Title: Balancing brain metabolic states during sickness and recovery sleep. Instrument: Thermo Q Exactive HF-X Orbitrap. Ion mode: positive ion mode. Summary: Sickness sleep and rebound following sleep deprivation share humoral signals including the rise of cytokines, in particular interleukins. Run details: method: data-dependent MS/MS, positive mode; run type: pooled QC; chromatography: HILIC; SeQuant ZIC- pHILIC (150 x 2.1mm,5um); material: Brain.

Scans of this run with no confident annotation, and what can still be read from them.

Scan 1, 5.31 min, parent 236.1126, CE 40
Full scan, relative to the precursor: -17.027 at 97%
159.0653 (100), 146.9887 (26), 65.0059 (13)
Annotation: [M+NH4]+ of C9H14O6; a weak lead is triacetin, CC(=O)OCC(COC(C)=O)OC(C)=O or something close to it. (p = 0.52).
Chance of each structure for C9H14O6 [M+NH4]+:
  triacetin, CC(=O)OCC(COC(C)=O)OC(C)=O (48%)
  other (52%)
Fragment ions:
  159.0653 = C7H11O4+ (loss of C2H7NO2)

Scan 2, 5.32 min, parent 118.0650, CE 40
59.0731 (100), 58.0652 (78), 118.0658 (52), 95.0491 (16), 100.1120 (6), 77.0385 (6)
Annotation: Low-mass fragments fit 77.0385 C6H5+. The spectrum may be mixed.

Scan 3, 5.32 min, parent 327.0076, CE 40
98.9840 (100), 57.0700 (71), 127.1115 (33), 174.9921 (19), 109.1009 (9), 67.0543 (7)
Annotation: Ion formula probably C9H19Cl3O4P+. (p = 0.62) The spectrum may be mixed.
Fragment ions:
  57.0700 = C4H9+
  67.0543 = C5H7+
  109.1009 = C8H13+
  127.1115 = C8H15O+

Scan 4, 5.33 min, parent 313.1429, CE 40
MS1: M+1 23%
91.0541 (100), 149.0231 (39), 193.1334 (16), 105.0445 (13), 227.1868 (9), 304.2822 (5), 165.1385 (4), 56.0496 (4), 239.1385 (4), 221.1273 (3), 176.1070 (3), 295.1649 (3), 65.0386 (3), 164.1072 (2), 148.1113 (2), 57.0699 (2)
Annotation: Low-mass fragments fit 105.0445 C6H5N2+, 91.0541 C7H7+.

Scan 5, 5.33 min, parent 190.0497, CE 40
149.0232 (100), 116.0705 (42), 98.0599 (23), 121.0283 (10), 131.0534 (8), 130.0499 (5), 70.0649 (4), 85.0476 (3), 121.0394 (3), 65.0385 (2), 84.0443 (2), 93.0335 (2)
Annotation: Ion formula probably C10H8NO3+. (p = 0.86) The spectrum may be mixed.
Fragment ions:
  121.0283 = C7H5O2+ (loss of C3H3NO)
  149.0232 = C8H5O3+ (loss of C2H3N)

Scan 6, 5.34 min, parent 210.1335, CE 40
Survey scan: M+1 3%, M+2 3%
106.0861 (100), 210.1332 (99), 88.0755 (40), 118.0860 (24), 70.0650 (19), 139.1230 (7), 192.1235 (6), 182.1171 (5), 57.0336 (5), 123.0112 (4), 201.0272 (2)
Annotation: Likely bis-tris, OCCN(CCO)C(CO)(CO)CO or a close isomer (C8H19NO5, [M+H]+). Class: Organonitrogen compounds. (p = 0.81).
Chance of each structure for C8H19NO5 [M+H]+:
  bis-tris, OCCN(CCO)C(CO)(CO)CO (44%)
  other (56%)
Fragment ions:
  57.0336 = C3H5O+
  70.0650 = C4H8N+
  88.0755 = C4H10NO+
  106.0861 = C4H12NO2+
  118.0860 = C5H12NO2+ (loss of C3H8O3)
  192.1235 = C8H18NO4+ (loss of H2O)
  210.1332 = precursor

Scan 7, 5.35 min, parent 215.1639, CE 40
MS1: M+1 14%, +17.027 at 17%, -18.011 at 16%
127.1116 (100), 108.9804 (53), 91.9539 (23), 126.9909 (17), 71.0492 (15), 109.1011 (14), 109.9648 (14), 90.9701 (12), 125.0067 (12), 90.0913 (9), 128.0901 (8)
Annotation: Ion formula probably C12H23O3+. A better scan would help confirm this.

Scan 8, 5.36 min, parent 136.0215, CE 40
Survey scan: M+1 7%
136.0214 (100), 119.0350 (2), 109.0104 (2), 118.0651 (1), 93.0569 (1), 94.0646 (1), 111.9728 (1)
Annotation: Ion formula probably C7H6NS+.

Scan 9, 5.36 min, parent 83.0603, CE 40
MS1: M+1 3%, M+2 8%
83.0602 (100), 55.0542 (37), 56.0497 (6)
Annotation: Ion C4H7N2+, likely [M+H]+ of C4H6N2; structure open.

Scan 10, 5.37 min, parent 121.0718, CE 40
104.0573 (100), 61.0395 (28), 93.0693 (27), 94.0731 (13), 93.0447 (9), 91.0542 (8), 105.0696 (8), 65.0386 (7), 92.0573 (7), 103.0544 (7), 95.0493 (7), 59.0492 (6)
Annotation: Ion formula probably C2H9N4O2+. A better scan would help confirm this.

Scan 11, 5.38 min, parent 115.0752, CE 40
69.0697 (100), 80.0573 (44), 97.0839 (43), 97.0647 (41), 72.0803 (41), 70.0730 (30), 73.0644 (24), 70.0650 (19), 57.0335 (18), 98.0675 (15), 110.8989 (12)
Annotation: Neutral losses: H2O to 97.0647, CH2O2 to 69.0697. Low-mass fragments fit 97.0647 C6H9O+, 73.0644 C4H9O+, 70.0650 C4H8N+, 69.0697 C5H9+, 57.0335 C3H5O+. The spectrum may be mixed.

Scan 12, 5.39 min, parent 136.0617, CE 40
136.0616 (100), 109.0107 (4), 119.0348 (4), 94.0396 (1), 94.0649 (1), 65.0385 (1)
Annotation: The ion is C5H6N5+. The spectrum may be mixed.

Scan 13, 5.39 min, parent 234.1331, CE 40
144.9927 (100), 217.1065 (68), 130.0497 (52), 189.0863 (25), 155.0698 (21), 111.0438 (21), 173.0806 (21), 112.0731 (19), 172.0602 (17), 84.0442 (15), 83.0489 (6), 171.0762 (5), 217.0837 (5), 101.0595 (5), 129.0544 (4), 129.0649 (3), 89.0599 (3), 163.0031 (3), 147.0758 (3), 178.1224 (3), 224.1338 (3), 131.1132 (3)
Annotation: Ion formula probably C10H20NO5+. (p = 0.89) The spectrum may be mixed.
Fragment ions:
  83.0489 = C5H7O+
  101.0595 = C5H9O2+
  111.0438 = C6H7O2+
  129.0544 = C6H9O3+
  155.0698 = C8H11O3+ (loss of C2H9NO2)
  172.0602 = C7H10NO4+ (loss of C3H10O)
  173.0806 = C8H13O4+ (loss of C2H7NO)
  217.1065 = C10H17O5+ (loss of NH3)

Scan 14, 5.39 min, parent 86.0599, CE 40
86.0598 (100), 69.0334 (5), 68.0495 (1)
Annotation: [M+H]+ of C4H7NO; a weak lead is 2-Pyrrolidinone, OC1=NCCC1 or something close to it. (p = 0.67).
Chance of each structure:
  2-Pyrrolidinone, OC1=NCCC1 as [M+H]+ (33%)
  gamma-Aminobutyric acid, NCCCC(=O)O as [M+H-H2O]+ (5%)
  other (62%)
Fragment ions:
  68.0495 = C4H6N+ (loss of H2O)
  69.0334 = C4H5O+ (loss of NH3)
  86.0598 = precursor

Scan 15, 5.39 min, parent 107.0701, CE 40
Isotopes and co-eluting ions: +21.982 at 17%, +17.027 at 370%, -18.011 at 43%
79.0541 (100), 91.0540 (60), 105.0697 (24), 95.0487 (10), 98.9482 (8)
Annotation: The ion is C4H11O3+. A better scan would help confirm this. Some main peaks are unassigned, so the spectrum may be mixed.

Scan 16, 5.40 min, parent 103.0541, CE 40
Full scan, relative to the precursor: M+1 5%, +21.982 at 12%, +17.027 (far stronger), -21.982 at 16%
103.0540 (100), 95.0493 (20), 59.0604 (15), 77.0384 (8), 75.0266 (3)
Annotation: Ion formula probably C8H7+.

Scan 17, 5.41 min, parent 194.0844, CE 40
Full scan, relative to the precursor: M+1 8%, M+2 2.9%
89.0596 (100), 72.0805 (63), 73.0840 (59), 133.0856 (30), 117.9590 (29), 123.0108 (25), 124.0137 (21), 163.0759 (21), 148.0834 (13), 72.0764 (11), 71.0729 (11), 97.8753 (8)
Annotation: Ion formula probably C7H16NO3S+. (p = 0.73).
Fragment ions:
  72.0805 = C4H10N+
  89.0596 = C4H9O2+
  123.0108 = C3H7O3S+ (loss of C4H9N)
  133.0856 = C6H13O3+ (loss of CH3NS)

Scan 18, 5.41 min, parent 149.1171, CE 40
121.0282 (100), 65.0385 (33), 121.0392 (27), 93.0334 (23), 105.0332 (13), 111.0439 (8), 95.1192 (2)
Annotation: Ion formula probably C7H17O3+. The spectrum may be mixed.

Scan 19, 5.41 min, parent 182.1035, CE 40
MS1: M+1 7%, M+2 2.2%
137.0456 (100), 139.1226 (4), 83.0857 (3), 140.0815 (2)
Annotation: Ion C7H12N5O+, likely [M+H]+ of C7H11N5O; structure open. (p = 0.78).
Fragment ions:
  137.0456 = C5H5N4O+ (loss of C2H7N)

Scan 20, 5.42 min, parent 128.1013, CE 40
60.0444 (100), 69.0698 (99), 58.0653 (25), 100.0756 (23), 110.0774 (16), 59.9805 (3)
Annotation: Unassigned. The spectrum may be mixed.

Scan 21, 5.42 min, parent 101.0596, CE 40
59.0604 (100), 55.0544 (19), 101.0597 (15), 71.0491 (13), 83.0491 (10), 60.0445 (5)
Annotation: The ion is C5H9O2+. May be an in-source fragment. Some main peaks are unassigned, so the spectrum may be mixed. The spectrum may be mixed.

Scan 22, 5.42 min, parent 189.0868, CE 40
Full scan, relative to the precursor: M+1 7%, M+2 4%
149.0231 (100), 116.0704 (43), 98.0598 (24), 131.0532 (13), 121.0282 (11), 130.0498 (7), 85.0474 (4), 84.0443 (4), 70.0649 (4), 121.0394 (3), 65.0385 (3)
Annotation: Ion C7H13N2O4+, likely [M+H]+ of C7H12N2O4; structure open. Some main peaks are unassigned, so the spectrum may be mixed.
